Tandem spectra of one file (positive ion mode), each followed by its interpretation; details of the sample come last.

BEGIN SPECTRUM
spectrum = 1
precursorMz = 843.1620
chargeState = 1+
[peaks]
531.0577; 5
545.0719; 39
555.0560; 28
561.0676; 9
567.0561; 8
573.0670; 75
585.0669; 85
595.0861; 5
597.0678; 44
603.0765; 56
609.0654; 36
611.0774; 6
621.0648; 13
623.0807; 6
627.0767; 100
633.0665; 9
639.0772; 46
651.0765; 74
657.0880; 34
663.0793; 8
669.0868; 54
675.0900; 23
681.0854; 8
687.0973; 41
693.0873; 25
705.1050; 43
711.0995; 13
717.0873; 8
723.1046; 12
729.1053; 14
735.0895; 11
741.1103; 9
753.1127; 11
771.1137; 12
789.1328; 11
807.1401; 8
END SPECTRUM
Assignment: Ion formula probably C38H35O22+. Retention 1.9 min.

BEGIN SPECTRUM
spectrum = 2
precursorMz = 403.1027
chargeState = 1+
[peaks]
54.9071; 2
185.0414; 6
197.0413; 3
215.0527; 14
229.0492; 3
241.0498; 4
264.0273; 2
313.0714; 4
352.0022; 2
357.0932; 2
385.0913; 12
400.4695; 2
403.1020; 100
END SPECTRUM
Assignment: Ion formula probably C20H19O9+. Possibly formed in the source. Retention 1.9 min.

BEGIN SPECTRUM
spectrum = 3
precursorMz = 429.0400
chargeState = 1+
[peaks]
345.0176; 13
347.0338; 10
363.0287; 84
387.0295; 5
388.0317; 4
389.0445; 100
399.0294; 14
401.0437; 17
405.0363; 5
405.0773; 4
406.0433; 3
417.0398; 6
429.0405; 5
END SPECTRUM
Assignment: Precursor loses CO to 401.0437, CH2O to 399.0294. Formula: undetermined. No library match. Retention 1.8 min.

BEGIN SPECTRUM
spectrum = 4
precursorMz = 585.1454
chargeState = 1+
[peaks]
85.0289; 8 <C4H5O2+>
273.0391; 81 <C14H9O6+>
284.8094; 7
285.0364; 8
303.0503; 100 <C15H11O7+>
320.8257; 7
327.0493; 71 <C17H11O7+>
339.0507; 14
351.0507; 17
357.0599; 38 <C18H13O8+>
369.0606; 49
387.0717; 46 <C19H15O9+>
405.0824; 39 <C19H17O10+>
409.0237; 13 <C13H13O15+>
435.0932; 22 <C20H19O11+>
456.7320; 8
465.1040; 21 <C21H21O12+>
489.1017; 17 <C23H21O12+ loss of C2H8O4>
519.1155; 9 <C24H23O13+ loss of CH6O3>
549.1241; 12 <C25H25O14+ loss of 2 H2O>
567.1331; 12 <C25H27O15+ loss of H2O>
END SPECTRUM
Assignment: Tentatively O=c1c2cc(O)c(OC3OC(CO)C(O)C(O)C3O)cc2oc2cc(O)c(C3OC(CO)C(O)C(O)C3O)c(O)c12 or a related isomer (C25H28O16, [M+H]+). Likely class: Benzopyrans. Confidence 0.52. Retention 2.0 min.
Candidates for C25H28O16 [M+H]+, with the chance of each: Neomangiferin, O=c1c2cc(OC3OC(CO)C(O)C(O)C3O)c(O)cc2oc2cc(O)c(C3OC(CO)C(O)C(O)C3O)c(O)c12 0.14; O=c1c2cc(O)c(OC3OC(CO)C(O)C(O)C3O)cc2oc2cc(O)c(C3OC(CO)C(O)C(O)C3O)c(O)c12 0.06; none of these 0.80

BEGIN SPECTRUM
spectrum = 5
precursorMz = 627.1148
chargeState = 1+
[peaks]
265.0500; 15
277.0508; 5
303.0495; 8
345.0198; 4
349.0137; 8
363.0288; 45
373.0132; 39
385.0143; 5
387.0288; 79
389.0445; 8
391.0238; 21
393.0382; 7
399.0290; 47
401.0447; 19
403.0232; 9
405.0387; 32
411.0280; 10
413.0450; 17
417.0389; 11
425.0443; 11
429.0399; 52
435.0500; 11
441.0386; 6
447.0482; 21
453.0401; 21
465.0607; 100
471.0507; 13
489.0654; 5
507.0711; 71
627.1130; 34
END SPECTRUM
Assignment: Precursor loses C6H10O5 to 465.0607. Candidate ion formulas, none certain: C21H27N2O20+ (score 0.15, explains 100%). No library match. Retention 1.8 min.

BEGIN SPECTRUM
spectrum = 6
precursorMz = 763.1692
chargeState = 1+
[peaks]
79.0569; 4
91.0936; 3
101.9392; 3
112.9232; 4
185.0421; 30 <C6H10NaO5+>
260.8099; 4
311.0511; 4
355.0637; 100 <C13H16NaO10+>
431.0953; 83 <C19H20NaO10+>
END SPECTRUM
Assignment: Ion formula probably C32H36NaO20+. Confidence 0.74. Retention 2.3 min.

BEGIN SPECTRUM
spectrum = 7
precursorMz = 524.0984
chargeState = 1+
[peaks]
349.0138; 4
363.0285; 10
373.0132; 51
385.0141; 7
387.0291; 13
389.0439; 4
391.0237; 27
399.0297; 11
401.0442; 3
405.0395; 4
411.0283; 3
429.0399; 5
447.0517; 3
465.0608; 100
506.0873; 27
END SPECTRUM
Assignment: Precursor loses H2O to 506.0873. Candidate ion formulas, none certain: C29H18NO9+ (score 0.81, explains 96%). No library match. Retention 1.8 min.

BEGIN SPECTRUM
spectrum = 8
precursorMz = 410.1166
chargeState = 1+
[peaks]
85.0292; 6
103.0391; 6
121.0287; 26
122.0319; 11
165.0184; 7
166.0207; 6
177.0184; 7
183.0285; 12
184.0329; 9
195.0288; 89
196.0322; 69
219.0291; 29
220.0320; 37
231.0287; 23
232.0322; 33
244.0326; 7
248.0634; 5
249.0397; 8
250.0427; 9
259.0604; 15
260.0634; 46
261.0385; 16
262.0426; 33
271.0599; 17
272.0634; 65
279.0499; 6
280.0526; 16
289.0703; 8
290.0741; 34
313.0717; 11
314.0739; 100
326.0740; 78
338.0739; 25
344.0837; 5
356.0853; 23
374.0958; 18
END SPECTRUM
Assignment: Ion formula probably C19H21O10+. What was isolated is the M+1 isotope of that ion. Retention 2.1 min.

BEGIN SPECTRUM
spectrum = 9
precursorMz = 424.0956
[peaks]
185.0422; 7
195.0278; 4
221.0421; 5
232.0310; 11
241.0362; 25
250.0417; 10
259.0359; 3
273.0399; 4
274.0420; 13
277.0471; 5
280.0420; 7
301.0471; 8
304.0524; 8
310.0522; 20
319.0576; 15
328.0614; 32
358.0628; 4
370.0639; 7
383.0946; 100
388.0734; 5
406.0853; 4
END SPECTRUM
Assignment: The ion is C19H19O11+. What was isolated is the M+1 isotope of that ion. Retention 2.0 min.

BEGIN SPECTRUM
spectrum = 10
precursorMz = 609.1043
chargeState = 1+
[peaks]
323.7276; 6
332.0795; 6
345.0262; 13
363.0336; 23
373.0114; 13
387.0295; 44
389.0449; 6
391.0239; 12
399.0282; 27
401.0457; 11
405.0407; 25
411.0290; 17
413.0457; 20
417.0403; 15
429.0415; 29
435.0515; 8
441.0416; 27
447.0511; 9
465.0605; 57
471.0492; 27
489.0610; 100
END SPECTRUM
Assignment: Precursor loses C6H12O6 to 429.0415. Candidate ion formulas, none certain: C21H25N2O19+ (score 0.13, explains 100%). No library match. Retention 2.3 min.

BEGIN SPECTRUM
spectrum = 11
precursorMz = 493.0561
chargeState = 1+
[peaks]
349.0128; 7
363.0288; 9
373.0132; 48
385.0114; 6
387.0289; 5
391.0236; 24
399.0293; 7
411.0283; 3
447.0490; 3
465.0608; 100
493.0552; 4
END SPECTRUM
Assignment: Precursor loses CO to 465.0608. Candidate ion formulas, none certain: C23H18NaO9S+ (score 0.58, explains 100%). If right, neutral C23H18O9S, [M+Na]+. Under C23H18NaO9S+: fragment formulas: 465.0608 C22H18NaO8S+, 399.0293 C21H12NaO5S+, 391.0236 C19H12NaO6S+, 387.0289 C20H12NaO5S+, 373.0132 C19H10NaO5S+, 363.0288 C18H12NaO5S+. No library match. Retention 1.8 min.

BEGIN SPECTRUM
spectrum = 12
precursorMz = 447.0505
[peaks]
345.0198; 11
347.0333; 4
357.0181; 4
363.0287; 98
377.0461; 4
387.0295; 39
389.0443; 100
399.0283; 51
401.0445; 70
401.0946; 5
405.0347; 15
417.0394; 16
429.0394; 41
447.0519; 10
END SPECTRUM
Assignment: Precursor loses H2O to 429.0394, CH2O to 417.0394, CH2O2 to 401.0445, C2H4O2 to 387.0295. Candidate ion formulas, none certain: C14H20N2NaO9S2+ (score 0.64, explains 90%). If right, neutral C14H20N2O9S2, [M+Na]+. Under C14H20N2NaO9S2+: main product ions: 429.0394 C14H18N2NaO8S2+, 417.0394 C13H18N2NaO8S2+, 401.0445 C13H18N2NaO7S2+, 399.0283 C13H16N2NaO7S2+, 389.0443 C12H18N2NaO7S2+, 387.0295 C12H16N2NaO7S2+, 363.0287 C10H16N2NaO7S2+, 357.0181 C11H14N2NaO6S2+. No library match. Retention 1.8 min.

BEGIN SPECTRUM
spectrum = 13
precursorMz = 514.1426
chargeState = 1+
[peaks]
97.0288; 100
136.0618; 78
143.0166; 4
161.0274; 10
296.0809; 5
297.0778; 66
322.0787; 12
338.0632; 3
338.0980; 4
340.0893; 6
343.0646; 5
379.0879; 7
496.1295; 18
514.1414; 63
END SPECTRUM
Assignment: By mass alone: 136.0618 C5H6N5+, 97.0288 C5H5O2+. Commonly read as 136.0618 (protonated adenine), though other structures fit. Candidate ion formulas, none certain: C18H19F3N9O6+ (score 0.33, explains 95%). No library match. Retention 1.9 min.

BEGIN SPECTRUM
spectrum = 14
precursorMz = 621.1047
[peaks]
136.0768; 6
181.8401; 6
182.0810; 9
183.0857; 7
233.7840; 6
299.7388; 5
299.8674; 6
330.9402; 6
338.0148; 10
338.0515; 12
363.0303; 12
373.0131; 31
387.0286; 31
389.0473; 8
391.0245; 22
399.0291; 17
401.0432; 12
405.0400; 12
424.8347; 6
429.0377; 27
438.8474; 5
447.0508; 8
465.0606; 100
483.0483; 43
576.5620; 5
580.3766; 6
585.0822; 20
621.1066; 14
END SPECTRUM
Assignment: Precursor loses 2 H2O to 585.0822. Candidate ion formulas, none certain: C22H25N2O19+ (score 0.15, explains 91%). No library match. Retention 2.3 min.

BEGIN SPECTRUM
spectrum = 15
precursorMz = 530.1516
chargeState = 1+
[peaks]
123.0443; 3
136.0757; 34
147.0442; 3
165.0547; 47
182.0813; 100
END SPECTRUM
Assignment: Candidate ion formulas, none certain: C22H28NO14+ (score 0.86, explains 100%). If right, neutral C22H24O14, [M+NH4]+. Under C22H28NO14+: peaks explained: 182.0813 C9H12NO3+, 165.0547 C9H9O3+. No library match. Retention 2.3 min.

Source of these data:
Organism: Mangifera indica
Mass spectrometer: Orbitrap Fusion
Setting: botanical garden, adult live plants
Material: leaf
Data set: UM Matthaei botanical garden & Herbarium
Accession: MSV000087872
